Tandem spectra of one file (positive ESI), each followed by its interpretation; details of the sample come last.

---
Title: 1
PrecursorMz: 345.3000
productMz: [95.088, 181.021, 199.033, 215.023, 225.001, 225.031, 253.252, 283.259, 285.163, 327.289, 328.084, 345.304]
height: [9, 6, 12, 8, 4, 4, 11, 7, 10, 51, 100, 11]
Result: Ion formula C20H41O4+; adduct and structure open. Elutes at 3.1 min.

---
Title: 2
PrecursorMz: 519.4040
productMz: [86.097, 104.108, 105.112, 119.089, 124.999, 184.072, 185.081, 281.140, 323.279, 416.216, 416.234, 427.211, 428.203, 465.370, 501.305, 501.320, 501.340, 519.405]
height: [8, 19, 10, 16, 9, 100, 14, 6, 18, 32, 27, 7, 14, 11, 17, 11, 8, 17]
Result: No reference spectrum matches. No confident formula. Low-mass fragments fit 104.108 C5H14NO+, 86.097 C5H12N+. Often a marker: 104.108 (choline); isomers are possible. Elutes at 1.2 min.

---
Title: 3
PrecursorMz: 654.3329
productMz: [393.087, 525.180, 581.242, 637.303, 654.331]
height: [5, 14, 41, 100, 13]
ion: ["C15H23O8P2+", "C25H35O8P2+", "C29H43O8P2+", "C33H51O8P2+", "C33H54NO8P2+ (precursor)"]
Result: [M+NH4]+ of C33H50O8P2; best candidate, uncertain: CC(C)(C)c1ccc(OP2(=O)OCC3(CO2)COP(=O)(Oc2ccc(C(C)(C)C)cc2C(C)(C)C)OC3)c(C(C)(C)C)c1. Elutes at 2.6 min.
Structure candidates for C33H50O8P2 [M+NH4]+, most likely first: CC(C)(C)c1ccc(OP2(=O)OCC3(CO2)COP(=O)(Oc2ccc(C(C)(C)C)cc2C(C)(C)C)OC3)c(C(C)(C)C)c1, p=63%; none of these, p=37%

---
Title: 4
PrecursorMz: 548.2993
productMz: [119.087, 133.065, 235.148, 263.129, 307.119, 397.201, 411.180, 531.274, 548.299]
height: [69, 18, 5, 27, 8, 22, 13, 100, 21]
ion: ["C9H11+", "C9H9O+", "C18H19+", "C15H19O4+", "C16H19O6+", "C24H29O5+", "C24H27O6+", "C33H39O6+", "C33H42NO6+ (precursor)"]
Result: Ion C33H42NO6+, likely [M+NH4]+ of C33H38O6; structure open. Elutes at 2.2 min.

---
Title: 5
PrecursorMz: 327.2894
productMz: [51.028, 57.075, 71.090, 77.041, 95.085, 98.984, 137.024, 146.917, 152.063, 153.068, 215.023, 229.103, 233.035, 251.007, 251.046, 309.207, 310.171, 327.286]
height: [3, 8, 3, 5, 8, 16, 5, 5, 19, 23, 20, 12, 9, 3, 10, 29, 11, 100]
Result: Ion formula probably C20H39O3+. A better scan would help confirm this. Elutes at 3.1 min.

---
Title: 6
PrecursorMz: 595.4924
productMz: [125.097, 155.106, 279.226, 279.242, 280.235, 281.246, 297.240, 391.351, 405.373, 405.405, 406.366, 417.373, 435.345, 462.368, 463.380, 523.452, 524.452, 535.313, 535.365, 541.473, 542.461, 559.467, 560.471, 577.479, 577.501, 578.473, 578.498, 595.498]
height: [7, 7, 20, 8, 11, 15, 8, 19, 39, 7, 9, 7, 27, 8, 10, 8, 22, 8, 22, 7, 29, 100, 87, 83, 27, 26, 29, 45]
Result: Ion formula probably C36H67O6+. Elutes at 2.6 min.

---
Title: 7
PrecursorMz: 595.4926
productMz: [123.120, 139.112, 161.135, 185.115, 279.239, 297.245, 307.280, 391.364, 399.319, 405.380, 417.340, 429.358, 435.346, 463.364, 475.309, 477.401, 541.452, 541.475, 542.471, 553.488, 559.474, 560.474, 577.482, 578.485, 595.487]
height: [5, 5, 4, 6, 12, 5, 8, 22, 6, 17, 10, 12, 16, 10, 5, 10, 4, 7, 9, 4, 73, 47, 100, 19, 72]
ion: [null, "C9H15O+", null, null, null, "C18H33O3+", null, null, null, null, null, "C25H49O5+", "C27H47O4+", null, null, null, null, null, null, null, "C36H63O4+", null, "C36H65O5+", null, null]
Result: Ion C36H67O6+, likely [M+H]+ of C36H66O6; structure open. A better scan would help confirm this. Elutes at 2.3 min.

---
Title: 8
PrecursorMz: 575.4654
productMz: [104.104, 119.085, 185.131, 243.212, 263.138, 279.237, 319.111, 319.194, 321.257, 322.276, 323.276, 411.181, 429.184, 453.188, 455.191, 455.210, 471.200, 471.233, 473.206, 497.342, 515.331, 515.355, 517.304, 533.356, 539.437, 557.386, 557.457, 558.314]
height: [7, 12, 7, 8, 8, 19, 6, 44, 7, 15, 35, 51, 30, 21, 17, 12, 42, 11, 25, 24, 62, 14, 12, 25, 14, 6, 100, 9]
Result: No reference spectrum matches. No confident formula. Losses from the precursor: H2O to 557.457. Low-mass fragments fit 119.085 C9H11+. Elutes at 2.3 min.

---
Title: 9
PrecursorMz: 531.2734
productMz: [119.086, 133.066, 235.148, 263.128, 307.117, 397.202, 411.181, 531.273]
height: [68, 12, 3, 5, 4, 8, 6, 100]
ion: ["C9H11+", "C9H9O+", "C18H19+", "C15H19O4+", "C16H19O6+", "C24H29O5+", "C24H27O6+", "C33H39O6+ (precursor)"]
Result: Ion formula probably C33H39O6+. This ion alone may not settle the call. Elutes at 2.1 min.

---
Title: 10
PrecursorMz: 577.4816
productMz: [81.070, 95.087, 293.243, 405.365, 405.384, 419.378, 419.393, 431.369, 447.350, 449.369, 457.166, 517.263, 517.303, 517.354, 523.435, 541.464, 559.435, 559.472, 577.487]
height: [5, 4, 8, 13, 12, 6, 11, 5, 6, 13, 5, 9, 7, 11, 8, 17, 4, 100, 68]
ion: ["C6H9+", null, null, null, null, null, null, null, "C28H47O4+", null, null, null, null, null, "C32H59O5+", "C36H61O3+", null, "C36H63O4+", "C36H65O5+ (precursor)"]
Result: Ion formula probably C36H65O5+. Elutes at 3.2 min.

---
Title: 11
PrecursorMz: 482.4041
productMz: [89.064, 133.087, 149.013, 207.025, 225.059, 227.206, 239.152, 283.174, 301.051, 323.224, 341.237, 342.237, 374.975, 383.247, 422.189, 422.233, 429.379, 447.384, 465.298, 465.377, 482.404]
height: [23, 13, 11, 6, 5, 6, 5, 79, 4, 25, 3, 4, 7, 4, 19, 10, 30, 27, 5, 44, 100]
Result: Ion formula C25H56NO7+; adduct and structure open. A better scan would help confirm this. Elutes at 3.2 min.

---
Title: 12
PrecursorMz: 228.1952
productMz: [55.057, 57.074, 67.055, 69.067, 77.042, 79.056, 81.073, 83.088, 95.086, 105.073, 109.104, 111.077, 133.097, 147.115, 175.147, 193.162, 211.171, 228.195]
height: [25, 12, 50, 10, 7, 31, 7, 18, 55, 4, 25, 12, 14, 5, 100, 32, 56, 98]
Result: Ion formula C13H26NO2+; adduct and structure open. A better scan would help confirm this. Elutes at 3.5 min.

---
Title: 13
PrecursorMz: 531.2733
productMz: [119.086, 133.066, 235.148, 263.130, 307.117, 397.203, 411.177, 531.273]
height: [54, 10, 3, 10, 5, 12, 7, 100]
ion: ["C9H11+", "C9H9O+", "C18H19+", "C15H19O4+", "C16H19O6+", "C24H29O5+", null, "C33H39O6+ (precursor)"]
Result: Ion formula probably C33H39O6+. This ion alone may not settle the call. Elutes at 3.1 min.

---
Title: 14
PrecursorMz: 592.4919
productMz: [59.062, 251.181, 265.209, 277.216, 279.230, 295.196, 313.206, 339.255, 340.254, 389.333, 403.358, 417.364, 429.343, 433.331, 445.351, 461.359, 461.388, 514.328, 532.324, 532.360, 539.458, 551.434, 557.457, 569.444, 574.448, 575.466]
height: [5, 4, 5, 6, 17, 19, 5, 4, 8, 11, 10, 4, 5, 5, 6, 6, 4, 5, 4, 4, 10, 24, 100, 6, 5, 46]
ion: [null, "C19H23+", null, "C18H29O2+", null, null, null, "C20H35O4+", null, null, "C27H47O2+", null, null, "C27H45O4+", null, null, null, null, null, null, null, null, "C36H61O4+", null, null, "C36H63O5+"]
Result: Ion formula probably C36H66NO5+. A better scan would help confirm this. Elutes at 2.3 min.

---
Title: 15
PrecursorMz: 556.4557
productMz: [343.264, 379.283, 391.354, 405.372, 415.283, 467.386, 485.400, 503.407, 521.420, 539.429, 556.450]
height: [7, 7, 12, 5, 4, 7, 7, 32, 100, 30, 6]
ion: [null, null, null, "C27H49O2+", null, null, "C32H53O3+", null, "C32H57O5+", "C32H59O6+", null]
Result: Ion formula probably C32H62NO6+. Elutes at 1.4 min.
Structure candidates for C32H58O6 [M+NH4]+, most likely first: 13,20-dioxodotriacontanedioic acid, O=C(O)CCCCCCCCCCCC(=O)CCCCCCC(=O)CCCCCCCCCCCC(=O)O, p=34%; none of these, p=66%

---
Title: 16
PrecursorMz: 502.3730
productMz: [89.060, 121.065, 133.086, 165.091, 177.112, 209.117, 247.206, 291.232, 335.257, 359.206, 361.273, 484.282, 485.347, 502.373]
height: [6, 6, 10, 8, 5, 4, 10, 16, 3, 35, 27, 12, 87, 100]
ion: [null, "C8H9O+", null, "C10H13O2+", null, "C12H17O3+", "C17H27O+", null, null, "C18H31O7+", null, null, "C27H49O7+", "C27H52NO7+ (precursor)"]
Result: Ion C27H52NO7+, likely [M+NH4]+ of C27H48O7; structure open. Class: Benzene and substituted derivatives. Elutes at 1.4 min.
Structure candidates for C27H48O7 [M+NH4]+, most likely first: CCCCCCC(C)(C)c1ccc(OCCOCCOCCOCCOCCOCCO)cc1, p=13%; CCCCCCCCCc1ccc(OCCOCCOCCOCCOCCOCCO)cc1, p=12%; none of these, p=75%

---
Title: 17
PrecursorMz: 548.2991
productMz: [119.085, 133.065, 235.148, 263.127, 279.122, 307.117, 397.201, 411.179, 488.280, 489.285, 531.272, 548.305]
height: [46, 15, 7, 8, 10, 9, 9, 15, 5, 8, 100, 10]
ion: ["C9H11+", "C9H9O+", "C18H19+", "C15H19O4+", "C15H19O5+", "C16H19O6+", "C24H29O5+", "C24H27O6+", "C31H38NO4+", null, "C33H39O6+", "C33H42NO6+ (precursor)"]
Result: Ion C33H42NO6+, likely [M+NH4]+ of C33H38O6; structure open. Elutes at 2.3 min.

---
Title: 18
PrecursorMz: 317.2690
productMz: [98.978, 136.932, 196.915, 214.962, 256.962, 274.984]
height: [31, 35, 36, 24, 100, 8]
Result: Ion formula probably C18H37O4+. A better scan would help confirm this. Much of the strong signal is not assigned to this ion. Elutes at 3.1 min.

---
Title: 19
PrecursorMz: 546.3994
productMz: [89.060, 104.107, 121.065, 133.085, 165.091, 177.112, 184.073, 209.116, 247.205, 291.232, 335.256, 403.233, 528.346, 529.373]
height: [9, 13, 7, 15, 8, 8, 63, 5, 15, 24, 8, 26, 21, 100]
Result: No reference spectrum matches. No confident formula. Low-mass fragments fit 104.107 C5H14NO+, 89.060 C4H9O2+. Elutes at 1.5 min.

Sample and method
Organism: Homo sapiens
This injection: clinical group: metabolic syndrome; time: visit 1; material: plasma
Data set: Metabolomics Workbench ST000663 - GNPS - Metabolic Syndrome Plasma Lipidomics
Tags: Metabolomics Workbench, ST000663, MS analysis
